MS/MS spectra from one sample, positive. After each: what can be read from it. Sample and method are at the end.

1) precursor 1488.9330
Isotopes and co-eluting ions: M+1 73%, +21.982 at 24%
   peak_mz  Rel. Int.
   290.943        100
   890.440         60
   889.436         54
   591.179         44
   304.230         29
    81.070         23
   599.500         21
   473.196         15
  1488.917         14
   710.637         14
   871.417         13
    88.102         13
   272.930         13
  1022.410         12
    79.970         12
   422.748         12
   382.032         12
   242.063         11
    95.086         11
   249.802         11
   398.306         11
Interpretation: Small ions: 95.086 C7H11+, 81.070 C6H9+. No formula scored well. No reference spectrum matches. It comes off at 8.9 min. Collision energy 30.

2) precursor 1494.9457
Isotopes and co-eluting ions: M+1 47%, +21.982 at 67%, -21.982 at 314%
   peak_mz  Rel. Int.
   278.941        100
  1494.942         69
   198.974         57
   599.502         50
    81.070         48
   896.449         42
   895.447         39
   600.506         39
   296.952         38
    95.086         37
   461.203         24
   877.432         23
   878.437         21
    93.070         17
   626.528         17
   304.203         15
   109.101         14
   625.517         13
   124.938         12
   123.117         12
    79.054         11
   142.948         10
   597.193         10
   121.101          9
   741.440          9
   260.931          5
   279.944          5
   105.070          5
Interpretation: Small ions: 123.117 C9H15+, 121.101 C9H13+, 109.101 C8H13+, 105.070 C8H9+, 95.086 C7H11+, 93.070 C7H9+, 81.070 C6H9+, 79.054 C6H7+. No formula scored well. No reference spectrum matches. It comes off at 9.0 min. Collision energy 30.

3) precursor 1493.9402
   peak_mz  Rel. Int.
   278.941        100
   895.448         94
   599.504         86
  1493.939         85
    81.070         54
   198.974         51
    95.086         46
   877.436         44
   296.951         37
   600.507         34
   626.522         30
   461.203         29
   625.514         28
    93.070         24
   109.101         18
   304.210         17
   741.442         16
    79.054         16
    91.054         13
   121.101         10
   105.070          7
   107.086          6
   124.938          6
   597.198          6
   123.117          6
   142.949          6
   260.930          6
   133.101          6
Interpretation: Small ions: 133.101 C10H13+, 123.117 C9H15+, 121.101 C9H13+, 109.101 C8H13+, 107.086 C8H11+, 105.070 C8H9+, 95.086 C7H11+, 93.070 C7H9+, 91.054 C7H7+, 81.070 C6H9+, 79.054 C6H7+. No formula scored well. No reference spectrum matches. The spectrum may be mixed. It comes off at 9.0 min. Collision energy 30.

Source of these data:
Source: Homo sapiens
Instrument: Thermo Q Exactive HF hybrid Orbitrap
Method: reversed phase C18, positive mode
Genotype: HADHA mutant
Material: iPSC-derived cardiomyocytes
Time: 6 days
Treatment: fatty acid supplementation
Mass range: highmz
Data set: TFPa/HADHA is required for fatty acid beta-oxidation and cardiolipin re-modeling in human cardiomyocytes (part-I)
